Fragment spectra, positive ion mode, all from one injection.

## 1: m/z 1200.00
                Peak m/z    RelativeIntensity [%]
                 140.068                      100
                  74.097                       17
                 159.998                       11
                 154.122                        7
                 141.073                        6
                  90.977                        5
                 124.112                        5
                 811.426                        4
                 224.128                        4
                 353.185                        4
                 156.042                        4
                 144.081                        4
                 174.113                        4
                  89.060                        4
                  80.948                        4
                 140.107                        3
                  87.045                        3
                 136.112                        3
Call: Small ions: 154.122 C9H16NO+, 74.097 C4H12N+. RT 5.3 min.

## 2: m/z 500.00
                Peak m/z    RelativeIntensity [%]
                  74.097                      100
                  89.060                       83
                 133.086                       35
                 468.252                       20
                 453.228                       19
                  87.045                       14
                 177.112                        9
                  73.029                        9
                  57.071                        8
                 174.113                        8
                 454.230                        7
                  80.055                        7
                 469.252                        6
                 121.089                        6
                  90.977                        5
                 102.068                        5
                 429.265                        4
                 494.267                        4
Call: Small ions: 174.113 C8H16NO3+, 133.086 C6H13O3+, 89.060 C4H9O2+, 87.045 C4H7O2+, 74.097 C4H12N+. Commonly read as 133.086 (polyethylene glycol unit), 89.060 (polyethylene glycol unit), though other structures fit. RT 5.3 min.

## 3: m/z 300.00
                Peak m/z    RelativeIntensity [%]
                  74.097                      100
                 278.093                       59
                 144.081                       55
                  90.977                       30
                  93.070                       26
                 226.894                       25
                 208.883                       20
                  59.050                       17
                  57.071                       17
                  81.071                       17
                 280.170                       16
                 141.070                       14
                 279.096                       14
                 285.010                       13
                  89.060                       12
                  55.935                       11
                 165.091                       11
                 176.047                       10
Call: Small ions: 93.070 C7H9+, 81.071 C6H9+, 74.097 C4H12N+. RT 5.3 min.

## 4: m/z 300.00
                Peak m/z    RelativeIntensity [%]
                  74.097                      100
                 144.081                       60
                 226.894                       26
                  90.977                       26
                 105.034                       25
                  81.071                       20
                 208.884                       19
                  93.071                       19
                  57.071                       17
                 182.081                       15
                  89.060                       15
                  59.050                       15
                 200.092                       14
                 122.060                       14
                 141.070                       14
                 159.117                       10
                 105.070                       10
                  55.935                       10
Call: Small ions: 93.071 C7H9+, 89.060 C4H9O2+, 81.071 C6H9+, 74.097 C4H12N+. RT 5.3 min.

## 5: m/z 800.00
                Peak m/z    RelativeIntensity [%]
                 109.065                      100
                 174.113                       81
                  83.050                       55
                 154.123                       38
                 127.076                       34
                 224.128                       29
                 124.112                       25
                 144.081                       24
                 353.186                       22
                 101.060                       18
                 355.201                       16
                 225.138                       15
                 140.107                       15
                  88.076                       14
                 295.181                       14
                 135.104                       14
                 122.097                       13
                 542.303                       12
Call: Small ions: 174.113 C8H16NO3+, 154.123 C9H16NO+, 144.081 C10H10N+, 140.107 C8H14NO+, 127.076 C7H11O2+, 124.112 C8H14N+, 122.097 C8H12N+, 109.065 C7H9O+, 101.060 C5H9O2+, 88.076 C4H10NO+, 83.050 C5H7O+. RT 5.3 min.

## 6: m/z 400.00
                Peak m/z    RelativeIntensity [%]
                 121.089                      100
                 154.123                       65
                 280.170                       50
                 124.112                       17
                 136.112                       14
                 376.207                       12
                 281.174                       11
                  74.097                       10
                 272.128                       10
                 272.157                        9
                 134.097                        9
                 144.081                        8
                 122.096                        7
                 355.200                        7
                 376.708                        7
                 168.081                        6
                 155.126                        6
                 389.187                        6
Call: Small ions: 168.081 C12H10N+, 154.123 C9H16NO+, 144.081 C10H10N+, 136.112 C9H14N+, 134.097 C9H12N+, 124.112 C8H14N+. RT 5.3 min.

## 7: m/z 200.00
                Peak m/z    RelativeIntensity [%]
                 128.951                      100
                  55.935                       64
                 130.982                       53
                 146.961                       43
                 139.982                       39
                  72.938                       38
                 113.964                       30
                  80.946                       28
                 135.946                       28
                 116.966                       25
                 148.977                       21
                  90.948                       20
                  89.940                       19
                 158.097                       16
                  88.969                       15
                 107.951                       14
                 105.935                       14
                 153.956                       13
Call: Reads as inorganic or metal-containing ion. RT 5.3 min.

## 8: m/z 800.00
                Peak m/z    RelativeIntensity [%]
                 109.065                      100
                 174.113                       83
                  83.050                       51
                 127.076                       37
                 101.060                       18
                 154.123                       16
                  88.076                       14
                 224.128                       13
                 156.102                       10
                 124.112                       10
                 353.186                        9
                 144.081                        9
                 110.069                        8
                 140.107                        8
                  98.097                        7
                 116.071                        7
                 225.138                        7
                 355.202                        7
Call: Small ions: 174.113 C8H16NO3+, 156.102 C8H14NO2+, 154.123 C9H16NO+, 144.081 C10H10N+, 140.107 C8H14NO+, 127.076 C7H11O2+, 124.112 C8H14N+, 116.071 C5H10NO2+, 109.065 C7H9O+, 101.060 C5H9O2+, 98.097 C6H12N+, 88.076 C4H10NO+, 83.050 C5H7O+. RT 5.3 min.

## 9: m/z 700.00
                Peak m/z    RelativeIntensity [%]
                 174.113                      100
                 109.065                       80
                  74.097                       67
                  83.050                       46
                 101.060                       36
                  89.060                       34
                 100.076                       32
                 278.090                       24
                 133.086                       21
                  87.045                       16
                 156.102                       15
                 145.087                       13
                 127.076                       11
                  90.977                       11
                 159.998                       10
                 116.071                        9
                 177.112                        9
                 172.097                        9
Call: Small ions: 174.113 C8H16NO3+, 172.097 C8H14NO3+, 156.102 C8H14NO2+, 133.086 C6H13O3+, 127.076 C7H11O2+, 116.071 C5H10NO2+, 109.065 C7H9O+, 101.060 C5H9O2+, 100.076 C5H10NO+, 89.060 C4H9O2+, 87.045 C4H7O2+, 83.050 C5H7O+, 74.097 C4H12N+. Commonly read as 133.086 (polyethylene glycol unit), 89.060 (polyethylene glycol unit), though other structures fit. RT 5.3 min.

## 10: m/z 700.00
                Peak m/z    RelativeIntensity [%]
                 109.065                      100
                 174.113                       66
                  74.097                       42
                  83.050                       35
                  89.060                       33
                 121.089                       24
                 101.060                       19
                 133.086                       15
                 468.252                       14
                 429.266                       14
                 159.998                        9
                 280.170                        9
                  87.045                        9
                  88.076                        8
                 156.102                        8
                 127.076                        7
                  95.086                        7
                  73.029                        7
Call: Small ions: 174.113 C8H16NO3+, 156.102 C8H14NO2+, 133.086 C6H13O3+, 127.076 C7H11O2+, 109.065 C7H9O+, 101.060 C5H9O2+, 89.060 C4H9O2+, 88.076 C4H10NO+, 83.050 C5H7O+, 74.097 C4H12N+. Commonly read as 133.086 (polyethylene glycol unit), 89.060 (polyethylene glycol unit), though other structures fit. RT 5.3 min.

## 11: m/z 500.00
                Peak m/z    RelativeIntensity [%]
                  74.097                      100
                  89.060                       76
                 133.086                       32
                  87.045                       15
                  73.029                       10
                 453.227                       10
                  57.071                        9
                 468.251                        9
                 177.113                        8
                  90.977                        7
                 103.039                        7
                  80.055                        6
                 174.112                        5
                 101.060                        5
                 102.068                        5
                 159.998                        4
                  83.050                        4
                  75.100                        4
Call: Small ions: 133.086 C6H13O3+, 103.039 C4H7O3+, 89.060 C4H9O2+, 87.045 C4H7O2+, 74.097 C4H12N+, 73.029 C3H5O2+, 57.071 C4H9+. Commonly read as 133.086 (polyethylene glycol unit), 89.060 (polyethylene glycol unit), though other structures fit. RT 5.3 min.

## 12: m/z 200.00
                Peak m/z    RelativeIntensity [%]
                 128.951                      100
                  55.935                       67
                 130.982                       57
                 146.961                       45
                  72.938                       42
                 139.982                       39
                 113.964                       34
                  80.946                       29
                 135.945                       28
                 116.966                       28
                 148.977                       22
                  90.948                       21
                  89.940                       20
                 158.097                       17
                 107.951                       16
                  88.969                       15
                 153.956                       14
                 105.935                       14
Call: Reads as inorganic or metal-containing ion. RT 5.3 min.

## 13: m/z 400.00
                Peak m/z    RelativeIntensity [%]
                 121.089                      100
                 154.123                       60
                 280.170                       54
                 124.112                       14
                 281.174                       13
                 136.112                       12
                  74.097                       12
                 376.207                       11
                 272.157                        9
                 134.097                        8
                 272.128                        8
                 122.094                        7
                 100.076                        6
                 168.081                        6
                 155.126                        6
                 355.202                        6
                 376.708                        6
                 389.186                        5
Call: Small ions: 154.123 C9H16NO+, 136.112 C9H14N+, 134.097 C9H12N+, 124.112 C8H14N+, 100.076 C5H10NO+, 74.097 C4H12N+. RT 5.3 min.

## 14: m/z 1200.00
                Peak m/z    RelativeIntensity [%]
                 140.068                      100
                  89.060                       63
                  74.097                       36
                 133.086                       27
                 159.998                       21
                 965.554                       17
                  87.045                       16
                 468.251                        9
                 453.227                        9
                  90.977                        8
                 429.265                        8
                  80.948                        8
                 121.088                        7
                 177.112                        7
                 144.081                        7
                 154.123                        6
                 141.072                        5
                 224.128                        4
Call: Small ions: 154.123 C9H16NO+, 144.081 C10H10N+, 133.086 C6H13O3+, 89.060 C4H9O2+, 87.045 C4H7O2+, 74.097 C4H12N+. Commonly read as 133.086 (polyethylene glycol unit), 89.060 (polyethylene glycol unit), though other structures fit. RT 5.3 min.

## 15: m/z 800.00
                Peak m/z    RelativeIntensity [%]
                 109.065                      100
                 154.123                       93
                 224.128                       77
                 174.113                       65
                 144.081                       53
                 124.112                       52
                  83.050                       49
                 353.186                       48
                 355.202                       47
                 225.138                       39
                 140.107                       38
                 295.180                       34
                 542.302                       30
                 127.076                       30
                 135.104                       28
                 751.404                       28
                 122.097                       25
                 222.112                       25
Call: Small ions: 174.113 C8H16NO3+, 154.123 C9H16NO+, 144.081 C10H10N+, 140.107 C8H14NO+, 127.076 C7H11O2+, 124.112 C8H14N+, 122.097 C8H12N+, 109.065 C7H9O+, 83.050 C5H7O+. RT 5.2 min.

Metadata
MS platform: Q Exactive HF
Preparation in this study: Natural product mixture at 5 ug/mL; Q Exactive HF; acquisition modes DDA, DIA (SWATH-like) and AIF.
Material: mixture of natural product standards
Run type: standard
Dose: 5 ug/mL
Method: data-independent acquisition (DIA/SWATH), Q Exactive HF
Project: DDA, DIA and AIF comparison of a mixture of Natural Products.
